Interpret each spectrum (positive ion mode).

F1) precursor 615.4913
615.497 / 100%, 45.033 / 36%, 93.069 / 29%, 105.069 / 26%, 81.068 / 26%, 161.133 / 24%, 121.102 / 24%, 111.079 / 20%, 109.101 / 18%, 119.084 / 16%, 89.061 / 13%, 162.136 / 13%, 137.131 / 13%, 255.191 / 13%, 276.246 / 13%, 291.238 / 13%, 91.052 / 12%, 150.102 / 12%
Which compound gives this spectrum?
Tentative composition C39H67O5+. This scan alone may not settle the call. RT = 26.1 min

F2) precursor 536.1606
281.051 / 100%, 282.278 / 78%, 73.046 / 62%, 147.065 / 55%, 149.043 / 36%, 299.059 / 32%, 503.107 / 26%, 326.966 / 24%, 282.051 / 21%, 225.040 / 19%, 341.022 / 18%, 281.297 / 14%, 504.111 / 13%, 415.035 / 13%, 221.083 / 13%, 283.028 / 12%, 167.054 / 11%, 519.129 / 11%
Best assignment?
Formula: undetermined. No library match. RT = 26.6 min

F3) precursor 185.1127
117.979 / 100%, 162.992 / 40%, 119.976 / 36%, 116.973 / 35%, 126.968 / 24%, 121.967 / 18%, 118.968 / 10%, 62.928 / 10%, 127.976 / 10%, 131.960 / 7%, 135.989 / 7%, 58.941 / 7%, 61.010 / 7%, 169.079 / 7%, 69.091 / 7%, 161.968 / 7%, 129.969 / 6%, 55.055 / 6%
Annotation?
By mass alone: 55.055 C4H7+. Formula: undetermined. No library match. RT = 26.7 min

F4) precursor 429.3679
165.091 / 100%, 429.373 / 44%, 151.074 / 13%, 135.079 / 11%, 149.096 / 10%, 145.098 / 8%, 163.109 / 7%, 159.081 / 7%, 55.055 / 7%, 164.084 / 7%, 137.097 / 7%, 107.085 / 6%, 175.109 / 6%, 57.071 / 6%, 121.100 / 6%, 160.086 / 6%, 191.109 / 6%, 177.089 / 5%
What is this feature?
Tentative composition C29H49O2+. Class: Prenol lipids. This scan alone may not settle the call. RT = 26.6 min.
Structure candidates, most likely first: Cc1c(C)c2c(c(C)c1O)CCC(C)(C=CCC(C)CCCC(C)CCCC(C)C)O2 as [M+H]+ (0.25); Cc1c(C)c2c(c(C)c1O)CCC(C)(CCCC(C)CCCC(C)CCCC(C)(C)O)O2 as [M+H-H2O]+ (0.03); none of these (0.72)
Assigned peaks: 55.055: C4H7+; 107.085: C8H11+; 135.079: C9H11O+; 137.097: C9H13O+; 149.096: C10H13O+; 151.074: C9H11O2+; 159.081: C11H11O+; 165.091: C10H13O2+; 177.089: C11H13O2+; 429.373: C29H49O2+ (precursor)

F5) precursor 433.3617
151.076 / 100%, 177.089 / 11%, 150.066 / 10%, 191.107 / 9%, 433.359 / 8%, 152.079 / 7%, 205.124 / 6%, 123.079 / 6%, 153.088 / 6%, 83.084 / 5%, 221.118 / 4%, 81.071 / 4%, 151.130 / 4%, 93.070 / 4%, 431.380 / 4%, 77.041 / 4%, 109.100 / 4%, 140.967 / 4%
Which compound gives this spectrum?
By mass alone: 83.084 C6H11+. Formula candidates: C23H49N2O5+ (60% of fragment height). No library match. RT = 26.3 min

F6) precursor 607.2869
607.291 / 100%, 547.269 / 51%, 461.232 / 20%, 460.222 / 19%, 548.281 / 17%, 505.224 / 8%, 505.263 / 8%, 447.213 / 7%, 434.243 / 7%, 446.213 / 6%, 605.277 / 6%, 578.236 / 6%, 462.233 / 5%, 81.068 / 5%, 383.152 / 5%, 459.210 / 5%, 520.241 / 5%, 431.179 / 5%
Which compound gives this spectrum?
Tentative composition C36H39N4O5+. This scan alone may not settle the call. RT = 26.8 min.
Structure candidates for C36H38N4O5 [M+H]+, most likely first: C=Cc1c(C)c2cc3nc(c4c5[nH]c(cc6nc(cc1[nH]2)C(C)=C6CC)c(C)c5=C(O)C4C(=O)OC)C(CCC(=O)OC)C=3C (0.15); C=CC1=C(C)c2cc3nc(c4c5[nH]c(cc6[nH]c(cc1n2)c(C)c6CC)c(C)c5C(=O)OC(=O)C4)C(CCCOC(C)=O)C3C (0.04); C=CC1=C(C)c2cc3[nH]c(cc4c(CCC(=O)O)c(C)c(cc5nc(cc1n2)C(C)=C5C=C)n4CCO)c(CCC(=O)O)c3C (0.03); none of these (0.78)
Assigned peaks: 431.179: C34H23+ loss of C2H16N4O5; 434.243: C26H32N3O3+ loss of C10H7NO2; 446.213: C31H28NO2+ loss of C5H11N3O3; 460.222: C27H30N3O4+ loss of C9H9NO; 505.224: C31H29N4O3+ loss of C5H10O2; 505.263: C34H35NO3+•; 547.269: C34H35N4O3+ loss of C2H4O2; 607.291: C36H39N4O5+ (precursor)

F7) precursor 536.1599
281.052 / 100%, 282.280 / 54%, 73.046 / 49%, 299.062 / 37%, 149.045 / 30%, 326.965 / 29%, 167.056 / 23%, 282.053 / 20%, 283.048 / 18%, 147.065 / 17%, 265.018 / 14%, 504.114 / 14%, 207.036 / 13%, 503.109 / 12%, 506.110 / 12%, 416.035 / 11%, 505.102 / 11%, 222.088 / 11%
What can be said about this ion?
Formula: undetermined. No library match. RT = 26.2 min

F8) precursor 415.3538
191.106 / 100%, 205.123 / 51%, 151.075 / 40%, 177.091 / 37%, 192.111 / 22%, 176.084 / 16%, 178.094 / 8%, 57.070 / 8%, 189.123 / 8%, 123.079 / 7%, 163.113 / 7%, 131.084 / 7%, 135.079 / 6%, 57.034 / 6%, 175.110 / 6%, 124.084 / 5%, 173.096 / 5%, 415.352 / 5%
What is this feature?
Tentative composition C28H47O2+. RT = 26.4 min.
Structure candidates for C28H46O2 [M+H]+, most likely first: CC(=CCC1=CC(=O)C(C)=C(C)C1=O)CCCC(C)CCCC(C)CCCC(C)C (0.15); CC(C)=CCCC(C)CCCC(C)CCCC1(C)CCc2cc(O)c(C)c(C)c2O1 (0.08); none of these (0.77)
Assigned peaks: 57.034: C3H5O+; 57.070: C4H9+; 131.084: C10H11+; 151.075: C9H11O2+; 173.096: C12H13O+; 176.084: C11H12O2+•; 177.091: C11H13O2+; 191.106: C12H15O2+; 205.123: C13H17O2+; 415.352: C28H47O2+ (precursor)

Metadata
Organism or sample type: Nepenthes x ventrata
Instrument: Bruker Daltonics maXis series
Study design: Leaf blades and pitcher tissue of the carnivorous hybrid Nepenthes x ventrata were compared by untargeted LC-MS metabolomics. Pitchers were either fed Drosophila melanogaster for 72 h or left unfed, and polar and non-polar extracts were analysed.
Treatment: fed Drosophila melanogaster
Method: diluted 1:10 injection, positive mode
Extract: polar (methanol buffer)
Time: 72 h
Material: leaf blade
Title: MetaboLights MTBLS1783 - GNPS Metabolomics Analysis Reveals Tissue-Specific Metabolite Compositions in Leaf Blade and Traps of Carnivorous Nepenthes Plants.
